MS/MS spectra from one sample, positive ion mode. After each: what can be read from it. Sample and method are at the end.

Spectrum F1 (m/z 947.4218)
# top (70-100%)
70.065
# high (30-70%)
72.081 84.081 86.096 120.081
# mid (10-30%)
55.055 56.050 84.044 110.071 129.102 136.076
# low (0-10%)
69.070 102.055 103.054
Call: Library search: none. No confident formula. Small ions: 136.076 C8H10NO+, 110.071 C5H8N3+, 86.096 C5H12N+, 84.081 C5H10N+, 84.044 C4H6NO+, 72.081 C4H10N+, 70.065 C4H8N+, 56.050 C3H6N+. Possible markers: 136.076 (tyrosine immonium), 110.071 (histidine immonium), 86.096 (leucine or isoleucine immonium). Retention time: 5.2 min.

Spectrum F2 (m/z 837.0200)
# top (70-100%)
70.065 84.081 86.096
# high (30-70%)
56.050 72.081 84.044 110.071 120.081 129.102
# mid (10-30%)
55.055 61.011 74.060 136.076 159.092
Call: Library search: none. No confident formula. Small ions: 136.076 C8H10NO+, 110.071 C5H8N3+, 86.096 C5H12N+, 84.081 C5H10N+, 84.044 C4H6NO+, 72.081 C4H10N+, 70.065 C4H8N+, 56.050 C3H6N+. Possible markers: 136.076 (tyrosine immonium), 110.071 (histidine immonium), 86.096 (leucine or isoleucine immonium). Retention time: 5.2 min.

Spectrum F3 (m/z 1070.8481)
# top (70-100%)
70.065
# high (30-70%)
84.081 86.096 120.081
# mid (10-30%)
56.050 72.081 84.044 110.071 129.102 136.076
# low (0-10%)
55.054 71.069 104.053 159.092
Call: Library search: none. No confident formula. Small ions: 136.076 C8H10NO+, 110.071 C5H8N3+, 86.096 C5H12N+, 84.081 C5H10N+, 84.044 C4H6NO+, 72.081 C4H10N+, 70.065 C4H8N+, 56.050 C3H6N+. Possible markers: 136.076 (tyrosine immonium), 110.071 (histidine immonium), 86.096 (leucine or isoleucine immonium). Retention time: 5.2 min.

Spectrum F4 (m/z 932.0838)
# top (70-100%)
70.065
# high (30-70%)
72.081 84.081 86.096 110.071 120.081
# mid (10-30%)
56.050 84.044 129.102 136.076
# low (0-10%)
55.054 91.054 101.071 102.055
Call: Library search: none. No confident formula. Small ions: 136.076 C8H10NO+, 110.071 C5H8N3+, 86.096 C5H12N+, 84.081 C5H10N+, 84.044 C4H6NO+, 72.081 C4H10N+, 70.065 C4H8N+, 56.050 C3H6N+. Possible markers: 136.076 (tyrosine immonium), 110.071 (histidine immonium), 86.096 (leucine or isoleucine immonium). Retention time: 5.2 min.

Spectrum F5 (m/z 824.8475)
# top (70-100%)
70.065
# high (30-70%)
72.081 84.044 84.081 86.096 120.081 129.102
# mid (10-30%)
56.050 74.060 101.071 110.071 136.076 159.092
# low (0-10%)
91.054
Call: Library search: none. No confident formula. Small ions: 110.071 C5H8N3+, 86.096 C5H12N+, 84.081 C5H10N+, 84.044 C4H6NO+, 74.060 C3H8NO+, 72.081 C4H10N+, 70.065 C4H8N+, 56.050 C3H6N+. Possible markers: 110.071 (histidine immonium), 86.096 (leucine or isoleucine immonium), 84.081 (lysine or pipecolate immonium). Retention time: 5.3 min.

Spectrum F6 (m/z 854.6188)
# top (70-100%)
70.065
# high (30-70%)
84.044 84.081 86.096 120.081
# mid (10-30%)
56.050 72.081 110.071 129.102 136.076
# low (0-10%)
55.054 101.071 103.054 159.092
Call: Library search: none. No confident formula. Small ions: 136.076 C8H10NO+, 110.071 C5H8N3+, 86.096 C5H12N+, 84.081 C5H10N+, 84.044 C4H6NO+, 72.081 C4H10N+, 70.065 C4H8N+, 56.050 C3H6N+. Possible markers: 136.076 (tyrosine immonium), 110.071 (histidine immonium), 86.096 (leucine or isoleucine immonium). Retention time: 5.2 min.

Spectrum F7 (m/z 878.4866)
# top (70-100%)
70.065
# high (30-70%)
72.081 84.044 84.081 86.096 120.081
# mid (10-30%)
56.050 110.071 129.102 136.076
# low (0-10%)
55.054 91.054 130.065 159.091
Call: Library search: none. No confident formula. Small ions: 136.076 C8H10NO+, 110.071 C5H8N3+, 86.096 C5H12N+, 84.081 C5H10N+, 84.044 C4H6NO+, 72.081 C4H10N+, 70.065 C4H8N+, 56.050 C3H6N+. Possible markers: 136.076 (tyrosine immonium), 110.071 (histidine immonium), 86.096 (leucine or isoleucine immonium). Retention time: 5.2 min.

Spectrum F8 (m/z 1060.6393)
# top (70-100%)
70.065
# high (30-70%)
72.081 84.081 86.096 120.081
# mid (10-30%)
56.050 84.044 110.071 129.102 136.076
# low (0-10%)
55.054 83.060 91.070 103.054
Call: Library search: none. No confident formula. Small ions: 136.076 C8H10NO+, 110.071 C5H8N3+, 86.096 C5H12N+, 84.081 C5H10N+, 84.044 C4H6NO+, 72.081 C4H10N+, 70.065 C4H8N+, 56.050 C3H6N+. Possible markers: 136.076 (tyrosine immonium), 110.071 (histidine immonium), 86.096 (leucine or isoleucine immonium). Retention time: 5.2 min.

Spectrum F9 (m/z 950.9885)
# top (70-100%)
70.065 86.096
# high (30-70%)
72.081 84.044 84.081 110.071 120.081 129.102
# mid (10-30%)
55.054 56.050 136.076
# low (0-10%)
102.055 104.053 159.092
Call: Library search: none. No confident formula. Small ions: 136.076 C8H10NO+, 110.071 C5H8N3+, 86.096 C5H12N+, 84.081 C5H10N+, 84.044 C4H6NO+, 72.081 C4H10N+, 70.065 C4H8N+, 56.050 C3H6N+. Possible markers: 136.076 (tyrosine immonium), 110.071 (histidine immonium), 86.096 (leucine or isoleucine immonium). Retention time: 5.2 min.

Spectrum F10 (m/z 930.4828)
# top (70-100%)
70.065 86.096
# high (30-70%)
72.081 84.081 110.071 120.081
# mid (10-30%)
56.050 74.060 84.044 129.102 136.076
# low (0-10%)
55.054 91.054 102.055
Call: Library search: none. No confident formula. Small ions: 136.076 C8H10NO+, 110.071 C5H8N3+, 86.096 C5H12N+, 84.081 C5H10N+, 84.044 C4H6NO+, 72.081 C4H10N+, 70.065 C4H8N+, 56.050 C3H6N+. Possible markers: 136.076 (tyrosine immonium), 110.071 (histidine immonium), 86.096 (leucine or isoleucine immonium). Retention time: 5.2 min.

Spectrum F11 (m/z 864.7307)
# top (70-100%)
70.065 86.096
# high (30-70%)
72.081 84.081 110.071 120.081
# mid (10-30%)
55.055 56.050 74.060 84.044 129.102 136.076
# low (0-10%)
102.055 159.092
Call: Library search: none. No confident formula. Small ions: 110.071 C5H8N3+, 86.096 C5H12N+, 84.081 C5H10N+, 84.044 C4H6NO+, 72.081 C4H10N+, 70.065 C4H8N+, 56.050 C3H6N+, 55.055 C4H7+. Possible markers: 110.071 (histidine immonium), 86.096 (leucine or isoleucine immonium), 84.081 (lysine or pipecolate immonium). Retention time: 5.3 min.

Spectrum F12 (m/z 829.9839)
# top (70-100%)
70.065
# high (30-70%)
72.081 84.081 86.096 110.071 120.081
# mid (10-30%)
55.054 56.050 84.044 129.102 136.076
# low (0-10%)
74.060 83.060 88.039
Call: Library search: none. No confident formula. Small ions: 136.076 C8H10NO+, 110.071 C5H8N3+, 86.096 C5H12N+, 84.081 C5H10N+, 84.044 C4H6NO+, 72.081 C4H10N+, 70.065 C4H8N+, 56.050 C3H6N+. Possible markers: 110.071 (histidine immonium), 86.096 (leucine or isoleucine immonium), 84.081 (lysine or pipecolate immonium). Retention time: 5.2 min.

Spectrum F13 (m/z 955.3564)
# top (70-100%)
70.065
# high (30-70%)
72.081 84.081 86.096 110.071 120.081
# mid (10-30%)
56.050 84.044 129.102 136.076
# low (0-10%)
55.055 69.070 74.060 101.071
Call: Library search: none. No confident formula. Small ions: 136.076 C8H10NO+, 110.071 C5H8N3+, 86.096 C5H12N+, 84.081 C5H10N+, 84.044 C4H6NO+, 72.081 C4H10N+, 70.065 C4H8N+, 56.050 C3H6N+. Possible markers: 136.076 (tyrosine immonium), 110.071 (histidine immonium), 86.096 (leucine or isoleucine immonium). Retention time: 5.2 min.

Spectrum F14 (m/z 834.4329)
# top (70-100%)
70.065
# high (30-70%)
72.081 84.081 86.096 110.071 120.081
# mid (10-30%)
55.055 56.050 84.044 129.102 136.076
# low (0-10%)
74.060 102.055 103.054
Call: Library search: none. No confident formula. Small ions: 136.076 C8H10NO+, 110.071 C5H8N3+, 86.096 C5H12N+, 84.081 C5H10N+, 84.044 C4H6NO+, 72.081 C4H10N+, 70.065 C4H8N+, 56.050 C3H6N+. Possible markers: 136.076 (tyrosine immonium), 110.071 (histidine immonium), 86.096 (leucine or isoleucine immonium). Retention time: 5.2 min.

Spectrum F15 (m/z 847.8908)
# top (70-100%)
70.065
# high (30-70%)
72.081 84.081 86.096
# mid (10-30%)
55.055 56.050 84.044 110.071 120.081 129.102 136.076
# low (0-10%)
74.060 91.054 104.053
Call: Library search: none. No confident formula. Small ions: 136.076 C8H10NO+, 110.071 C5H8N3+, 86.096 C5H12N+, 84.081 C5H10N+, 84.044 C4H6NO+, 72.081 C4H10N+, 70.065 C4H8N+, 56.050 C3H6N+. Possible markers: 136.076 (tyrosine immonium), 110.071 (histidine immonium), 86.096 (leucine or isoleucine immonium). Retention time: 5.1 min.

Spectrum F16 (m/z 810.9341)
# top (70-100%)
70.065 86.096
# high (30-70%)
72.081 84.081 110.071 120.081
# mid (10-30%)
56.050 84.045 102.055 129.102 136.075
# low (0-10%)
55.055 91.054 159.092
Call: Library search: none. No confident formula. Small ions: 136.075 C8H10NO+, 110.071 C5H8N3+, 86.096 C5H12N+, 84.081 C5H10N+, 84.045 C4H6NO+, 72.081 C4H10N+, 70.065 C4H8N+, 56.050 C3H6N+. Possible markers: 136.075 (tyrosine immonium), 110.071 (histidine immonium), 86.096 (leucine or isoleucine immonium). Retention time: 5.1 min.

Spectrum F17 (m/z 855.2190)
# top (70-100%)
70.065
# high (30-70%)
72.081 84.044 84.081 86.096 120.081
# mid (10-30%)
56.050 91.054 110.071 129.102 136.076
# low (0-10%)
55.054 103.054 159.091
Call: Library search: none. No confident formula. Small ions: 136.076 C8H10NO+, 110.071 C5H8N3+, 86.096 C5H12N+, 84.081 C5H10N+, 84.044 C4H6NO+, 72.081 C4H10N+, 70.065 C4H8N+, 56.050 C3H6N+. Possible markers: 136.076 (tyrosine immonium), 110.071 (histidine immonium), 86.096 (leucine or isoleucine immonium). Retention time: 5.3 min.

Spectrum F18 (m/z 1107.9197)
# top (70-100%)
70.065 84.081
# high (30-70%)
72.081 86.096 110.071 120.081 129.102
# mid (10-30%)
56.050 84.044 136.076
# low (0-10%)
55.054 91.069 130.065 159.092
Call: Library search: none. No confident formula. Small ions: 136.076 C8H10NO+, 110.071 C5H8N3+, 86.096 C5H12N+, 84.081 C5H10N+, 84.044 C4H6NO+, 72.081 C4H10N+, 70.065 C4H8N+, 56.050 C3H6N+. Possible markers: 110.071 (histidine immonium), 86.096 (leucine or isoleucine immonium), 84.081 (lysine or pipecolate immonium). Retention time: 5.2 min.

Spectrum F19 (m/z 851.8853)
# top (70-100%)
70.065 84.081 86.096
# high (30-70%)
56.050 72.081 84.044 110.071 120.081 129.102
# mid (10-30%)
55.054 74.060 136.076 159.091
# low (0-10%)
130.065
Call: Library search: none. No confident formula. Small ions: 136.076 C8H10NO+, 110.071 C5H8N3+, 86.096 C5H12N+, 84.081 C5H10N+, 84.044 C4H6NO+, 72.081 C4H10N+, 70.065 C4H8N+, 56.050 C3H6N+. Possible markers: 136.076 (tyrosine immonium), 110.071 (histidine immonium), 86.096 (leucine or isoleucine immonium). Retention time: 5.3 min.

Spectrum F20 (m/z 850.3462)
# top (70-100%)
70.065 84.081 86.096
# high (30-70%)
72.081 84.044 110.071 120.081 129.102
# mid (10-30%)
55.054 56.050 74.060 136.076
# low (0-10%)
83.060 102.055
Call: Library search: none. No confident formula. Small ions: 136.076 C8H10NO+, 110.071 C5H8N3+, 86.096 C5H12N+, 84.081 C5H10N+, 84.044 C4H6NO+, 72.081 C4H10N+, 70.065 C4H8N+, 56.050 C3H6N+. Possible markers: 136.076 (tyrosine immonium), 110.071 (histidine immonium), 86.096 (leucine or isoleucine immonium). Retention time: 5.2 min.

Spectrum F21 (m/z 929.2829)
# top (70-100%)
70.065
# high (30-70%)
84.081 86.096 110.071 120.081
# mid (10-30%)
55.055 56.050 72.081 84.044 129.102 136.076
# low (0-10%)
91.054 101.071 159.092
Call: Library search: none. No confident formula. Small ions: 136.076 C8H10NO+, 110.071 C5H8N3+, 86.096 C5H12N+, 84.081 C5H10N+, 84.044 C4H6NO+, 72.081 C4H10N+, 70.065 C4H8N+, 56.050 C3H6N+. Possible markers: 110.071 (histidine immonium), 86.096 (leucine or isoleucine immonium), 84.081 (lysine or pipecolate immonium). Retention time: 5.2 min.

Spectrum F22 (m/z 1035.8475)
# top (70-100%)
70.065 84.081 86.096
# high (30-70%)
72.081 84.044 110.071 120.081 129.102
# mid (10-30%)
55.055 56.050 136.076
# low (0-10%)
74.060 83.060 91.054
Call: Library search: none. No confident formula. Small ions: 136.076 C8H10NO+, 110.071 C5H8N3+, 86.096 C5H12N+, 84.081 C5H10N+, 84.044 C4H6NO+, 72.081 C4H10N+, 70.065 C4H8N+, 56.050 C3H6N+. Possible markers: 136.076 (tyrosine immonium), 110.071 (histidine immonium), 86.096 (leucine or isoleucine immonium). Retention time: 5.2 min.

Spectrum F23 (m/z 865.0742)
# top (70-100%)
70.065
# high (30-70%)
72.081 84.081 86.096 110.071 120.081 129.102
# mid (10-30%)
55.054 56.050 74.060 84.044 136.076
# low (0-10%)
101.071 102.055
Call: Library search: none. No confident formula. Small ions: 110.071 C5H8N3+, 86.096 C5H12N+, 84.081 C5H10N+, 84.044 C4H6NO+, 72.081 C4H10N+, 70.065 C4H8N+, 56.050 C3H6N+, 55.054 C4H7+. Possible markers: 110.071 (histidine immonium), 86.096 (leucine or isoleucine immonium), 84.081 (lysine or pipecolate immonium). Retention time: 5.1 min.

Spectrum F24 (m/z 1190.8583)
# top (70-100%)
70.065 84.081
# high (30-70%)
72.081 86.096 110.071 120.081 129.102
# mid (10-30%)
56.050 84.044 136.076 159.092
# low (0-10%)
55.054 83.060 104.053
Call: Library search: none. No confident formula. Small ions: 136.076 C8H10NO+, 110.071 C5H8N3+, 86.096 C5H12N+, 84.081 C5H10N+, 84.044 C4H6NO+, 72.081 C4H10N+, 70.065 C4H8N+, 56.050 C3H6N+. Possible markers: 136.076 (tyrosine immonium), 110.071 (histidine immonium), 86.096 (leucine or isoleucine immonium). Retention time: 5.2 min.

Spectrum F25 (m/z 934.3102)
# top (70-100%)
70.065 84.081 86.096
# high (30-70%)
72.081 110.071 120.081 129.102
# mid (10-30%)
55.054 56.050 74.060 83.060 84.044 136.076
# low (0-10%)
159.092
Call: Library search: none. No confident formula. Small ions: 136.076 C8H10NO+, 110.071 C5H8N3+, 86.096 C5H12N+, 84.081 C5H10N+, 84.044 C4H6NO+, 72.081 C4H10N+, 70.065 C4H8N+, 56.050 C3H6N+. Possible markers: 136.076 (tyrosine immonium), 110.071 (histidine immonium), 86.096 (leucine or isoleucine immonium). Retention time: 5.2 min.

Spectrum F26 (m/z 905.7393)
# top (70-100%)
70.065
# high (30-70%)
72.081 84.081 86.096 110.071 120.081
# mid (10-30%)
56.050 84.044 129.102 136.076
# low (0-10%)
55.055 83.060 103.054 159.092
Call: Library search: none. No confident formula. Small ions: 136.076 C8H10NO+, 110.071 C5H8N3+, 86.096 C5H12N+, 84.081 C5H10N+, 84.044 C4H6NO+, 72.081 C4H10N+, 70.065 C4H8N+, 56.050 C3H6N+. Possible markers: 136.076 (tyrosine immonium), 110.071 (histidine immonium), 86.096 (leucine or isoleucine immonium). Retention time: 5.2 min.

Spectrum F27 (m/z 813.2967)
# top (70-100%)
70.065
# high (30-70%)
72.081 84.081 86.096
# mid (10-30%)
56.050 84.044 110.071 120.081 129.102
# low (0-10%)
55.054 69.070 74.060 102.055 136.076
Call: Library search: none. No confident formula. Small ions: 110.071 C5H8N3+, 86.096 C5H12N+, 84.081 C5H10N+, 84.044 C4H6NO+, 72.081 C4H10N+, 70.065 C4H8N+, 56.050 C3H6N+, 55.054 C4H7+. Possible markers: 110.071 (histidine immonium), 86.096 (leucine or isoleucine immonium), 84.081 (lysine or pipecolate immonium). Retention time: 5.1 min.

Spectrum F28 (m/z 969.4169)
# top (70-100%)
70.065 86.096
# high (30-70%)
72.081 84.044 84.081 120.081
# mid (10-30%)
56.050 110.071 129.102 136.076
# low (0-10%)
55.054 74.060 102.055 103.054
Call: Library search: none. No confident formula. Small ions: 136.076 C8H10NO+, 110.071 C5H8N3+, 86.096 C5H12N+, 84.081 C5H10N+, 84.044 C4H6NO+, 72.081 C4H10N+, 70.065 C4H8N+, 56.050 C3H6N+. Possible markers: 136.076 (tyrosine immonium), 110.071 (histidine immonium), 86.096 (leucine or isoleucine immonium). Retention time: 5.3 min.

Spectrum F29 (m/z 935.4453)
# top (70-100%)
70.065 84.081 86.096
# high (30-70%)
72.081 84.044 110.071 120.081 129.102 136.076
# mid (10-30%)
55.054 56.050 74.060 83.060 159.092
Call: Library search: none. No confident formula. Small ions: 136.076 C8H10NO+, 110.071 C5H8N3+, 86.096 C5H12N+, 84.081 C5H10N+, 84.044 C4H6NO+, 72.081 C4H10N+, 70.065 C4H8N+, 56.050 C3H6N+. Possible markers: 136.076 (tyrosine immonium), 110.071 (histidine immonium), 86.096 (leucine or isoleucine immonium). Retention time: 5.2 min.

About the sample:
Species: Mus musculus
Instrument: Q Exactive
Material: liver
Extract: 70% methanol
Dataset: BAAT knockout mouse metabolome
Accession: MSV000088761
